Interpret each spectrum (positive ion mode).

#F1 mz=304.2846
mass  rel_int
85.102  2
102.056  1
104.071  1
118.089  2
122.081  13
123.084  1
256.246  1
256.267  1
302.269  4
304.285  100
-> Tentative composition C17H38NO3+. RT = 5.7 min.
Chance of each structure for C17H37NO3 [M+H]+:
- 45% N,N-bis(2-hydroxyethyl)tridecan-1-amine oxide, CCCCCCCCCCCCC[N+]([O-])(CCO)CCO
- 55% something else
Fragment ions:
- 304.285 C17H38NO3+ (precursor)
- 122.081 C4H12NO3+
- 104.071 C4H10NO2+
- 102.056 C4H8NO2+
- 85.102 C6H13+

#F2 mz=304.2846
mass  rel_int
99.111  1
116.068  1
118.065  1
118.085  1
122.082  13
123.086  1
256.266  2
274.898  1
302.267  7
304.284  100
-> Ion C17H38NO3+, likely [M+H]+ of C17H37NO3; structure open. RT = 5.8 min.
Chance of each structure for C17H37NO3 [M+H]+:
- 50% N,N-bis(2-hydroxyethyl)tridecan-1-amine oxide, CCCCCCCCCCCCC[N+]([O-])(CCO)CCO
- 50% something else
Fragment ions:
- 304.284 C17H38NO3+ (precursor)
- 122.082 C4H12NO3+
- 118.085 C5H12NO2+

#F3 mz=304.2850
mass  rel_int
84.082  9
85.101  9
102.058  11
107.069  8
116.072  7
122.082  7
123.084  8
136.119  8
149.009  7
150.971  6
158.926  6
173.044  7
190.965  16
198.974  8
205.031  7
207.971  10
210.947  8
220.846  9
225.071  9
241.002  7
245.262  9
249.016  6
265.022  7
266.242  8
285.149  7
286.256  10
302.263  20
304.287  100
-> Not annotated. RT = 5.8 min

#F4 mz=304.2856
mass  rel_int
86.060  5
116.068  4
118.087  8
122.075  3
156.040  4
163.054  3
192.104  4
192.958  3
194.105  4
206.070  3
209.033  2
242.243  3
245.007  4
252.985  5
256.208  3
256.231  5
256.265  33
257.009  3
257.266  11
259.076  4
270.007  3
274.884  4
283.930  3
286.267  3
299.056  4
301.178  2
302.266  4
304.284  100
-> Tentative composition C17H38NO3+. RT = 5.9 min

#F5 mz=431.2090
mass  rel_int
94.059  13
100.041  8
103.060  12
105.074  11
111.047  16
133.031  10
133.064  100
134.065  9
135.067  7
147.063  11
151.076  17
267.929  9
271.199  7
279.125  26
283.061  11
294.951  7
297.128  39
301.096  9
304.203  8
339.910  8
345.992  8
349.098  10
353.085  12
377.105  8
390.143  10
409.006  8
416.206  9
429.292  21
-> Tentative composition C24H31O7+. A better scan would help confirm this. RT = 6.0 min.
Fragment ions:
- 297.128 C22H17O+
- 151.076 C9H11O2+
- 133.064 C9H9O+

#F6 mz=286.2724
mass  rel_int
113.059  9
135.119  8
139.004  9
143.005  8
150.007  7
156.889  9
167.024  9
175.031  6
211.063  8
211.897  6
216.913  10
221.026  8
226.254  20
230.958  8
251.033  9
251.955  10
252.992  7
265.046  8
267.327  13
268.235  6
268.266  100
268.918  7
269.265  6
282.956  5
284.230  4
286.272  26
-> The ion is C17H36NO2+. A better scan would help confirm this. RT = 6.0 min

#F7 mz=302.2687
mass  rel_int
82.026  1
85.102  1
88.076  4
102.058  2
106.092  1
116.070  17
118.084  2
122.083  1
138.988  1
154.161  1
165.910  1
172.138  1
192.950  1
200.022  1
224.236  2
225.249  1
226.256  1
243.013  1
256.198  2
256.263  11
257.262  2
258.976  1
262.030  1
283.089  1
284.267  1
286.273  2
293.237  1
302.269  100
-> Tentative composition C17H36NO3+. RT = 6.0 min.
Fragment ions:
- 302.269 C17H36NO3+ (precursor)
- 256.263 C16H34NO+
- 224.236 C15H30N+
- 116.070 C5H10NO2+
- 88.076 C4H10NO+
- 85.102 C6H13+

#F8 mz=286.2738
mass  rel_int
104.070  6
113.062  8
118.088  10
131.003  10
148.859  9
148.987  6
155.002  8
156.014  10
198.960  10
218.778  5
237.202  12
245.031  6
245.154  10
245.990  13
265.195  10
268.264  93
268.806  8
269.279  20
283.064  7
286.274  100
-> Tentative composition C17H36NO2+. RT = 6.0 min

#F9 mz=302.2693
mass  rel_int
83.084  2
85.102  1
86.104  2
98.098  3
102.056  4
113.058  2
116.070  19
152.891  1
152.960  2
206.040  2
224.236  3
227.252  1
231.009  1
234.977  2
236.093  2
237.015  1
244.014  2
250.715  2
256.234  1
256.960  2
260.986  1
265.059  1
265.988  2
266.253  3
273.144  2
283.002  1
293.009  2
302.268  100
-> Tentative composition C17H36NO3+. RT = 6.0 min.
Fragment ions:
- 302.268 C17H36NO3+ (precursor)
- 224.236 C15H30N+
- 116.070 C5H10NO2+
- 113.058 C6H9O2+
- 102.056 C4H8NO2+
- 85.102 C6H13+
- 83.084 C6H11+

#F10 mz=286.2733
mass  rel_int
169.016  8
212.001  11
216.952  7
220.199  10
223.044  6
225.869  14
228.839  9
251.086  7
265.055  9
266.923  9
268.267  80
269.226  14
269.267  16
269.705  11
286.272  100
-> The ion is C17H36NO2+. A better scan would help confirm this. RT = 6.0 min

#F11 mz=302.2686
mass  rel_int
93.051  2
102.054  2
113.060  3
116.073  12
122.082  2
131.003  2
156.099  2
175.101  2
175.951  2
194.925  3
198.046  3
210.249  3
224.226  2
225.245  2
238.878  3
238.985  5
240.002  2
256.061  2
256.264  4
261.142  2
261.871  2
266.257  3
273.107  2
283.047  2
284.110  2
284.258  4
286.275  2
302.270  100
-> Tentative composition C17H36NO3+. RT = 6.1 min

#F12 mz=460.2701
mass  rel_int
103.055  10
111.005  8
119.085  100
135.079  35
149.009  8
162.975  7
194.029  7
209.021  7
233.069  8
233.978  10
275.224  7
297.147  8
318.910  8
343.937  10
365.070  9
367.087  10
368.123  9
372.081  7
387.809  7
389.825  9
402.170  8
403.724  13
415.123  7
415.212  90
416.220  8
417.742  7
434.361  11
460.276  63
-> Mass differences fit C2H7N to 415.212. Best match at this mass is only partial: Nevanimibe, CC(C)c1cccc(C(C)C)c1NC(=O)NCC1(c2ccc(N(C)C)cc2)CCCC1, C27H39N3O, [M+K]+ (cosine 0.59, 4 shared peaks). RT = 6.1 min

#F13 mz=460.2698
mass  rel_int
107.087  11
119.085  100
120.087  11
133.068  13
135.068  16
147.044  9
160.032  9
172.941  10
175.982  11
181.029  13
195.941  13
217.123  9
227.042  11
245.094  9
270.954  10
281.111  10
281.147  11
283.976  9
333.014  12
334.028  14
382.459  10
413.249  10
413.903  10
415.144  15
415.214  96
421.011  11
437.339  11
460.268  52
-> Mass differences fit C2H7N to 415.214. RT = 6.1 min

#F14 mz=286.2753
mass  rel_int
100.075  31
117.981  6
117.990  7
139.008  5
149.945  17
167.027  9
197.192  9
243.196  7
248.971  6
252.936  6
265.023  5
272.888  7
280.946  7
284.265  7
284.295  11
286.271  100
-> The ion is C17H36NO2+. A better scan would help confirm this. RT = 6.2 min

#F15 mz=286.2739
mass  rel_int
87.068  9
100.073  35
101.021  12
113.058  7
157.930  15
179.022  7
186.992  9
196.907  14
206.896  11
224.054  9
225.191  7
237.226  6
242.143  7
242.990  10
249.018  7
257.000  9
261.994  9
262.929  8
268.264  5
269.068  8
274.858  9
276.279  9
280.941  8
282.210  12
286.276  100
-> Tentative composition C17H36NO2+. Much of the strong signal is not assigned to this ion. RT = 6.3 min

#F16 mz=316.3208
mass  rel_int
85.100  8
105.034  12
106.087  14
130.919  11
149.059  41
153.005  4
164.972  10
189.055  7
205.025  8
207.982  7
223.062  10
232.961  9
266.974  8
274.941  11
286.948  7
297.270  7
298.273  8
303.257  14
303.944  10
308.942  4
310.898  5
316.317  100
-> Tentative composition C19H42NO2+. RT = 6.3 min

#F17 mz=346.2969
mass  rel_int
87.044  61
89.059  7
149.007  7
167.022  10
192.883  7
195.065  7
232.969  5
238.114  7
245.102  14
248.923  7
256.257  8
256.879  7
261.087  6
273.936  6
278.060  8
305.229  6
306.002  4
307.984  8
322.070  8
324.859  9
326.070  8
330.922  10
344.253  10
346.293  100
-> Unknown. RT = 6.4 min

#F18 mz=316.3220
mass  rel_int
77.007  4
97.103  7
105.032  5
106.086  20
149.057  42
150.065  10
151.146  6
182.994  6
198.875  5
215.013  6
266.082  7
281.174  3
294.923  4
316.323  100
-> Tentative composition C19H42NO2+. A better scan would help confirm this. RT = 6.4 min

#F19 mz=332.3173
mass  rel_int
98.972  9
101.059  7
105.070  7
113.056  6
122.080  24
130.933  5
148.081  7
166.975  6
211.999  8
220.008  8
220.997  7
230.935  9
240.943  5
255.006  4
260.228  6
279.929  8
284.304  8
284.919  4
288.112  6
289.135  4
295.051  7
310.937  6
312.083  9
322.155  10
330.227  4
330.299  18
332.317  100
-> Tentative composition C19H42NO3+. A better scan would help confirm this. RT = 6.5 min

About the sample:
Acquired on: maXis
Study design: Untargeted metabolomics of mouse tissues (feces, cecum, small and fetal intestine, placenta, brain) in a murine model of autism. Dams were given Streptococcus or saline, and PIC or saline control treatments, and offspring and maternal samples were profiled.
Run type: blank
Dataset: CalTech murine model autism study
Tags: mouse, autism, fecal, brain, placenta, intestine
